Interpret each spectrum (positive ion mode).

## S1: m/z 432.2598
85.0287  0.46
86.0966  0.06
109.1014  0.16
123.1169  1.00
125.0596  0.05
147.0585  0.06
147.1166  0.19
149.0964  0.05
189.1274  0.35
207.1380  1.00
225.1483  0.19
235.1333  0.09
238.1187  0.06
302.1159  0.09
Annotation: Likely formula C21H34O8 ([M+NH4]+, ion C21H38NO8+). Estimated probability 0.71. RT 1.9 min.
Peaks: 235.1333 C14H19O3+; 225.1483 C13H21O3+; 207.1380 C13H19O2+; 189.1274 C13H17O+; 149.0964 C10H13O+; 147.1166 C11H15+; 125.0596 C7H9O2+; 123.1169 C9H15+; 109.1014 C8H13+; 85.0287 C4H5O2+

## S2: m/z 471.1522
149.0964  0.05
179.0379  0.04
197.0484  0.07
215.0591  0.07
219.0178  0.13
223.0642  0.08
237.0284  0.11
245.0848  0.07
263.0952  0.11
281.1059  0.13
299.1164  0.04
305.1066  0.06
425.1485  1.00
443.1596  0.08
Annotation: Tentative formulas, best first: C18H31O12S+ (94% of fragment height). Assuming C18H31O12S+: fragment formulas: 443.1596 C17H31O11S+, 425.1485 C17H29O10S+, 305.1066 C13H21O6S+, 299.1164 C11H23O7S+, 281.1059 C11H21O6S+, 263.0952 C11H19O5S+, 245.0848 C11H17O4S+, 223.0642 C8H15O5S+, 219.0178 C4H11O8S+, 215.0591 C6H15O6S+, 197.0484 C6H13O5S+, 179.0379 C6H11O4S+, 149.0964 C10H13O+. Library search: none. RT 1.9 min.

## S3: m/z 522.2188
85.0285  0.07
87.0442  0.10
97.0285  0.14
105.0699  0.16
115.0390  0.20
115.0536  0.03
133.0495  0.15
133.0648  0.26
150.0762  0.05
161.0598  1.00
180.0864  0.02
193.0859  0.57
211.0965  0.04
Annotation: [M+NH4]+ of C22H32O13; a weak lead is COc1cc(C=CCO)cc(OC)c1OC1OC(CO)C(O)C(O)C1OC1OCC(O)(CO)C1O or something close to it. Class: Organooxygen compounds. Estimated probability 0.53. RT 1.8 min.
Chance of each structure for C22H32O13 [M+NH4]+: Tinosinen, COc1cc(C=CCO)cc(OC)c1OC1OC(CO)C(O)C(OC2OCC(O)(CO)C2O)C1O 28%; COc1cc(C=CCO)cc(OC)c1OC1OC(CO)C(O)C(O)C1OC1OCC(O)(CO)C1O 19%; COc1cc(C=CCO)cc(OC2OC(CO)C(O)C(O)C2OC2OCC(O)(CO)C2O)c1OC 5%; COc1cc(C=CCO)cc(OC)c1OC1OCC(O)(COC2OC(CO)C(O)C(O)C2O)C1O 5%; COc1cc(C=CCO)cc(OC)c1OC1OC(COC2OCC(O)(CO)C2O)C(O)C(O)C1O 5%; none of these 38%
Peaks: 193.0859 C11H13O3+; 161.0598 C10H9O2+; 150.0762 C5H12NO4+; 133.0648 C9H9O+; 133.0495 C5H9O4+; 115.0390 C5H7O3+; 105.0699 C8H9+; 97.0285 C5H5O2+; 87.0442 C4H7O2+; 85.0285 C4H5O2+

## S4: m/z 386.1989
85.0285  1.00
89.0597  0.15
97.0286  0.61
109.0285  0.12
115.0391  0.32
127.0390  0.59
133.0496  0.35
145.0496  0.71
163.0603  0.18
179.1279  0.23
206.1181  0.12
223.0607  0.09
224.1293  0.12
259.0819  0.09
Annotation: Fragments with one fitting formula: 163.0603 C6H11O5+, 145.0496 C6H9O4+, 133.0496 C5H9O4+, 127.0390 C6H7O3+, 115.0391 C5H7O3+, 109.0285 C6H5O2+, 97.0286 C5H5O2+, 89.0597 C4H9O2+, 85.0285 C4H5O2+. Possible markers: 163.0603 (hexose oxonium), 89.0597 (polyethylene glycol unit). Tentative formulas, best first: C19H32NO5S+ (86% of fragment height). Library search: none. RT 1.4 min.

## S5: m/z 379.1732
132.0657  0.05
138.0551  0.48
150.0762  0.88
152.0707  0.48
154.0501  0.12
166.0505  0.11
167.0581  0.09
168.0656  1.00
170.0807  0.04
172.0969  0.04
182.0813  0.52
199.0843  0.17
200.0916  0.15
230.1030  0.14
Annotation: Fragments with one fitting formula: 168.0656 C8H10NO3+, 154.0501 C7H8NO3+, 152.0707 C8H10NO2+, 150.0762 C5H12NO4+, 138.0551 C7H8NO2+, 132.0657 C5H10NO3+. Formula: undetermined. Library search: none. RT 0.6 min.

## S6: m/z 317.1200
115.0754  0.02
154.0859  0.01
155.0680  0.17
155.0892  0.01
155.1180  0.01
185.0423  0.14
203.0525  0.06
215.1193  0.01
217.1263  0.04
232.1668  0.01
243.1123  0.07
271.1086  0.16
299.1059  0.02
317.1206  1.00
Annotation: Likely formula C12H22O8 ([M+Na]+, ion C12H22NaO8+). Estimated probability 0.75. RT 1.5 min.
Peaks: 317.1206 precursor; 203.0525 C6H12NaO6+; 185.0423 C6H10NaO5+; 155.0680 C6H12NaO3+; 115.0754 C6H11O2+

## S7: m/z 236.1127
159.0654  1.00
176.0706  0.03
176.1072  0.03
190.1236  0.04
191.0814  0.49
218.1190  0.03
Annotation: Best ion formula, uncertain: C9H18NO6+. This scan alone may not settle the call. Estimated probability 0.90. RT 1.2 min.
Chance of each structure for C9H14O6 [M+NH4]+: triacetin, CC(=O)OCC(COC(C)=O)OC(C)=O 39%; none of these 61%
Peaks: 159.0654 C7H11O4+ (loss of C2H7NO2)

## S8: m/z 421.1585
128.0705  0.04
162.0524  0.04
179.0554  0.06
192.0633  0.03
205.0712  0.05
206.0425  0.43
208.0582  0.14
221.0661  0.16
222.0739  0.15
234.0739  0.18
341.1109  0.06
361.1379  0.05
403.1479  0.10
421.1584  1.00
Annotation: Best ion formula, uncertain: C18H26N2NaO8+. Estimated probability 0.60. RT 1.7 min.
Peaks: 421.1584 precursor; 403.1479 C18H24N2NaO7+ (loss of H2O); 361.1379 C16H22N2NaO6+ (loss of C2H4O2); 234.0739 C10H13NNaO4+; 222.0739 C9H13NNaO4+; 221.0661 C8H13O7+; 208.0582 C8H11NNaO4+; 206.0425 C8H9NNaO4+; 205.0712 C8H13O6+; 192.0633 C8H11NNaO3+; 179.0554 C6H11O6+; 162.0524 C7H9NNaO2+; 128.0705 C6H10NO2+

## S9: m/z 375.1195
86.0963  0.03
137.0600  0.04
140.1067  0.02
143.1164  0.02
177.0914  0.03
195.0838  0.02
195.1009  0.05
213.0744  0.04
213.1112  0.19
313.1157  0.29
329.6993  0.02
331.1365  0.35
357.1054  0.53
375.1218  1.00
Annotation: Fragments with one fitting formula: 137.0600 C8H9O2+, 86.0963 C5H12N+. Formula: undetermined. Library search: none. RT 1.5 min.

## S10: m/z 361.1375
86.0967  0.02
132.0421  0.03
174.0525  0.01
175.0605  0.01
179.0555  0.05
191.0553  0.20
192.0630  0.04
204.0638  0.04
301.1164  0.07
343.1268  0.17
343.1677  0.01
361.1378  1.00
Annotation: Likely formula C16H22N2O6 ([M+Na]+, ion C16H22N2NaO6+). Another ion of the same compound would help confirm this. Estimated probability 0.84. RT 1.4 min.
Peaks: 361.1378 precursor; 343.1268 C16H20N2NaO5+ (loss of H2O); 301.1164 C14H18N2NaO4+ (loss of C2H4O2); 204.0638 C9H11NNaO3+; 192.0630 C8H11NNaO3+; 191.0553 C7H11O6+; 179.0555 C6H11O6+; 175.0605 C7H11O5+; 132.0421 C6H7NNaO+; 86.0967 C5H12N+

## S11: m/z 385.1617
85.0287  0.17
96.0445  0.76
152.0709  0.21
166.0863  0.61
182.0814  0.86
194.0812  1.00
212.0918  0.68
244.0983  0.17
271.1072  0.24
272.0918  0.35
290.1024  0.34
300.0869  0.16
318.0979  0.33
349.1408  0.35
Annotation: Best ion formula, uncertain: C17H25N2O8+. Another ion of the same compound would help confirm this. Estimated probability 0.70. RT 0.6 min.
Peaks: 349.1408 C17H21N2O6+ (loss of 2 H2O); 318.0979 C16H16NO6+ (loss of CH9NO2); 300.0869 C16H14NO5+ (loss of CH11NO3); 290.1024 C15H16NO5+ (loss of C2H9NO3); 272.0918 C15H14NO4+; 271.1072 C15H15N2O3+; 212.0918 C10H14NO4+; 194.0812 C10H12NO3+; 182.0814 C9H12NO3+; 166.0863 C9H12NO2+; 152.0709 C8H10NO2+; 96.0445 C5H6NO+; 85.0287 C4H5O2+

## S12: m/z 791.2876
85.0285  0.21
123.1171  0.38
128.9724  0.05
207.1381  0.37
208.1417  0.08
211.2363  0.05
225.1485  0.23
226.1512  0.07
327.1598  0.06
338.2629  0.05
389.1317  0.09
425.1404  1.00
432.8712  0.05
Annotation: Fragments with one fitting formula: 123.1171 C9H15+, 85.0285 C4H5O2+. Formula: undetermined. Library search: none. RT 1.9 min.

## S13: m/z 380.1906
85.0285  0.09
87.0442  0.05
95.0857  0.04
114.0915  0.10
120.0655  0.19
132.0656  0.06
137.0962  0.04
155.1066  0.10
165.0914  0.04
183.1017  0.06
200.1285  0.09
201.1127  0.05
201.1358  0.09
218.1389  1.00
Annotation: Fragments with one fitting formula: 155.1066 C9H15O2+, 132.0656 C5H10NO3+, 120.0655 C4H10NO3+, 114.0915 C6H12NO+, 87.0442 C4H7O2+, 85.0285 C4H5O2+. Tentative formulas, best first: C16H30NO9+ (100% of fragment height). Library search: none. RT 1.9 min.

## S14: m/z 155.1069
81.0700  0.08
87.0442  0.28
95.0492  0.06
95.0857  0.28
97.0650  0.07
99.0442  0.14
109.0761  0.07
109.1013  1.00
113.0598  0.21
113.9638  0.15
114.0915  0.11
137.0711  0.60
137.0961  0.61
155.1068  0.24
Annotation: Likely formula C9H14O2 ([M+H]+, ion C9H15O2+). This scan alone may not settle the call. Estimated probability 0.87. RT 1.4 min.
Peaks: 155.1068 precursor; 137.0961 C9H13O+ (loss of H2O); 113.0598 C6H9O2+ (loss of C3H6); 109.1013 C8H13+ (loss of CH2O2); 99.0442 C5H7O2+ (loss of C4H8); 97.0650 C6H9O+ (loss of C3H6O); 95.0857 C7H11+ (loss of C2H4O2); 95.0492 C6H7O+ (loss of C3H8O); 87.0442 C4H7O2+ (loss of C5H8); 81.0700 C6H9+ (loss of C3H6O2)

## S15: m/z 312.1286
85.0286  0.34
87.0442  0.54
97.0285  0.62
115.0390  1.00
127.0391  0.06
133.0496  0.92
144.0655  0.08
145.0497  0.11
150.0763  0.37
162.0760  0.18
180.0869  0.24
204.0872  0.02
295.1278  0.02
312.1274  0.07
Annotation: Neutral losses: C5H8O4 to 180.0869, C6H10O5 to 150.0763. Fragments with one fitting formula: 150.0763 C5H12NO4+, 145.0497 C6H9O4+, 144.0655 C6H10NO3+, 133.0496 C5H9O4+, 115.0390 C5H7O3+, 97.0285 C5H5O2+, 87.0442 C4H7O2+, 85.0286 C4H5O2+. Formula: undetermined. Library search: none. RT 1.8 min.

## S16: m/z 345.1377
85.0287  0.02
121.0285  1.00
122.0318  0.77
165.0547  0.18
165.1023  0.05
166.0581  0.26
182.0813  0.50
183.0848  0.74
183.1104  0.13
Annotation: Best ion formula, uncertain: C15H22NO8+. The selected precursor is its M+1 isotope peak. RT 0.7 min.

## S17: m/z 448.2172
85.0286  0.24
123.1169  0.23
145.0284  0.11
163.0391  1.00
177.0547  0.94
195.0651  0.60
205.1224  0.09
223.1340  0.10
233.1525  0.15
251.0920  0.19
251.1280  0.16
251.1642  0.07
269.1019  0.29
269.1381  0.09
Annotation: Fragments with one fitting formula: 123.1169 C9H15+, 85.0286 C4H5O2+. Formula: undetermined. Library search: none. RT 1.9 min.

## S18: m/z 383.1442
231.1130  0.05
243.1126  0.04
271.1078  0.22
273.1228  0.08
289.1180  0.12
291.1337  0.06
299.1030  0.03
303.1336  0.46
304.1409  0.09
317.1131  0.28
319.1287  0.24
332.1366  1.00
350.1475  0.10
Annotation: Neutral losses: CH2O2 + H2O to 319.1287. Tentative formulas, best first: C13H29NaO9P+ (98% of fragment height); C17H23N2O8+ (100% of fragment height). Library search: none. RT 1.8 min.

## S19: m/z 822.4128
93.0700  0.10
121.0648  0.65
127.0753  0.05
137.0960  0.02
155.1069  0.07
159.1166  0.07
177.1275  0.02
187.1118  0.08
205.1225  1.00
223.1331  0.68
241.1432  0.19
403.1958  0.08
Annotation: Fragments with one fitting formula: 159.1166 C12H15+, 155.1069 C9H15O2+, 121.0648 C8H9O+, 93.0700 C7H9+. Formula: undetermined. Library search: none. RT 1.5 min.

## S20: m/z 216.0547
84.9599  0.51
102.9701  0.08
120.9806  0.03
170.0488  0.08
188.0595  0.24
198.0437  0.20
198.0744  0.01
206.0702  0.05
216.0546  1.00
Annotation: Likely calcium adduct ion: CaC7H14NO4+. Estimated probability 0.74. RT 1.0 min.

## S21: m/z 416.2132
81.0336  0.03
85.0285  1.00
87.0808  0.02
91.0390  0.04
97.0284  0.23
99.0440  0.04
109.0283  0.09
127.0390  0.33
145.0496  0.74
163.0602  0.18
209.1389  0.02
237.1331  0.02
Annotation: [M+NH4]+ of C16H30O11; a weak lead is CCCCOC1OC(CO)C(OC2OC(CO)C(O)C(O)C2O)C(O)C1O or something close to it. Estimated probability 0.52. RT 0.9 min.
Chance of each structure for C16H30O11 [M+NH4]+: CCCCOC1OC(CO)C(OC2OC(CO)C(O)C(O)C2O)C(O)C1O 34%; none of these 66%
Peaks: 163.0602 C6H11O5+; 145.0496 C6H9O4+; 127.0390 C6H7O3+; 109.0283 C6H5O2+; 99.0440 C5H7O2+; 97.0284 C5H5O2+; 91.0390 C3H7O3+; 85.0285 C4H5O2+

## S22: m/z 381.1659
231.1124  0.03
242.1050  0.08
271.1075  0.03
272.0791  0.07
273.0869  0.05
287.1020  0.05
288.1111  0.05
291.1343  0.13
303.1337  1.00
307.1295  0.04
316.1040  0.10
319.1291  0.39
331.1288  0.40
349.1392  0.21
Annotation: Likely formula C18H24N2O7 ([M+H]+, ion C18H25N2O7+). This scan alone may not settle the call. Estimated probability 0.82. RT 1.8 min.
Peaks: 349.1392 C17H21N2O6+ (loss of CH4O); 331.1288 C17H19N2O5+ (loss of CH6O2); 319.1291 C16H19N2O5+ (loss of C2H6O2); 303.1337 C16H19N2O4+ (loss of C2H6O3); 291.1343 C15H19N2O4+ (loss of C3H6O3); 287.1020 C15H15N2O4+ (loss of C3H10O3)

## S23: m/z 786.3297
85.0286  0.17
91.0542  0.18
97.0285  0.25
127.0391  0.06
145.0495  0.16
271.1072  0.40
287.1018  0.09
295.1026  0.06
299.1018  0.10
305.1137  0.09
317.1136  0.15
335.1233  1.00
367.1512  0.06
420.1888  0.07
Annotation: Fragments with one fitting formula: 127.0391 C6H7O3+, 97.0285 C5H5O2+, 91.0542 C7H7+, 85.0286 C4H5O2+. Possible markers: 91.0542 (benzyl or tropylium). Formula: undetermined. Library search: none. RT 1.9 min.

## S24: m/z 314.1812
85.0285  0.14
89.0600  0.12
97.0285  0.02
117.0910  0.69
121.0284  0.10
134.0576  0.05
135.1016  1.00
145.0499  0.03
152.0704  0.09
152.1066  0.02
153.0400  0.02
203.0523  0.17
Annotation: Best ion formula, uncertain: C12H28NO8+. Estimated probability 0.60. RT 0.6 min.
Peaks: 152.0704 C8H10NO2+; 135.1016 C6H15O3+; 121.0284 C7H5O2+; 117.0910 C6H13O2+; 89.0600 C4H9O2+; 85.0285 C4H5O2+

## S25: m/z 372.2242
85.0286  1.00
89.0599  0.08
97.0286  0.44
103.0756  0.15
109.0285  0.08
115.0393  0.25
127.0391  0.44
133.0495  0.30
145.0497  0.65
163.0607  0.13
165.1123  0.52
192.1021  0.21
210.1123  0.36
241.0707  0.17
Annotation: Fragments with one fitting formula: 165.1123 C7H17O4+, 145.0497 C6H9O4+, 127.0391 C6H7O3+, 115.0393 C5H7O3+, 109.0285 C6H5O2+, 103.0756 C5H11O2+, 97.0286 C5H5O2+, 89.0599 C4H9O2+, 85.0286 C4H5O2+. Formula: undetermined. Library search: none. RT 0.6 min.

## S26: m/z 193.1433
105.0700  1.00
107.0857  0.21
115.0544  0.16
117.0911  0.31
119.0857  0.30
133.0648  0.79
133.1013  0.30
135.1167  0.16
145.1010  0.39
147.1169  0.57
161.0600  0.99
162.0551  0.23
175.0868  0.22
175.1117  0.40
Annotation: Best ion formula, uncertain: C9H21O4+. The call may need more than this one scan. Some main peaks are unassigned, so the spectrum may be mixed. RT 1.7 min.

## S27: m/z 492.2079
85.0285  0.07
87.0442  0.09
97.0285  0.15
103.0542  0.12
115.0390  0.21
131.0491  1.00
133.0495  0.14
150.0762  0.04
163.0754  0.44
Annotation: [M+NH4]+ of C21H30O12; a weak lead is COc1cc(C=CCO)ccc1OC1OC(COC2OCC(O)(CO)C2O)C(O)C(O)C1O or something close to it. Estimated probability 0.52. RT 1.6 min.
Chance of each structure for C21H30O12 [M+NH4]+: COc1cc(C=CCO)ccc1OC1OC(CO)C(O)C(OC2OCC(O)(CO)C2O)C1O 6%; COc1cc(C=CCOC2OC(COC3OCC(O)(CO)C3O)C(O)C(O)C2O)ccc1O 4%; COc1cc(C=CCO)ccc1OC1OC(COC2OCC(O)(CO)C2O)C(O)C(O)C1O 4%; none of these 86%
Peaks: 163.0754 C10H11O2+; 150.0762 C5H12NO4+; 133.0495 C5H9O4+; 131.0491 C9H7O+; 115.0390 C5H7O3+; 103.0542 C8H7+; 97.0285 C5H5O2+; 87.0442 C4H7O2+; 85.0285 C4H5O2+

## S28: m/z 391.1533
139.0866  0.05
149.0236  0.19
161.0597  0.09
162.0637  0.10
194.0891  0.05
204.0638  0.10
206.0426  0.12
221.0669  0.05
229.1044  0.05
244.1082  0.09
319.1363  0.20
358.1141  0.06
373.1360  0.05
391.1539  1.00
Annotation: Best ion formula, uncertain: C16H27N2O7S+. Another ion of the same compound would help confirm this. Estimated probability 0.58. RT 1.7 min.
Peaks: 391.1539 precursor; 229.1044 C15H17S+; 161.0597 C10H9O2+; 149.0236 C8H5O3+; 139.0866 C7H11N2O+

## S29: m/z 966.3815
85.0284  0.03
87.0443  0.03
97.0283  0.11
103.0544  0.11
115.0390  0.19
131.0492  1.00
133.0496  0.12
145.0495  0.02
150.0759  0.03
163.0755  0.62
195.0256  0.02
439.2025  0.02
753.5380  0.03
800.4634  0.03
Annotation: Best ion formula, uncertain: C42H64NO24+. Estimated probability 0.67. RT 1.7 min.
Peaks: 163.0755 C10H11O2+; 133.0496 C5H9O4+; 131.0492 C9H7O+; 115.0390 C5H7O3+; 103.0544 C8H7+; 97.0283 C5H5O2+

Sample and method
Organism or sample type: Cucumis melo
MS platform: Q Exactive
Study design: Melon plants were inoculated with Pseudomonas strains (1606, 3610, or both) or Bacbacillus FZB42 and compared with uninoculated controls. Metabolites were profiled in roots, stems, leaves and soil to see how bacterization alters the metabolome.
Treatment: uninoculated control
Material: leaf 5
Data set: bacterized plants
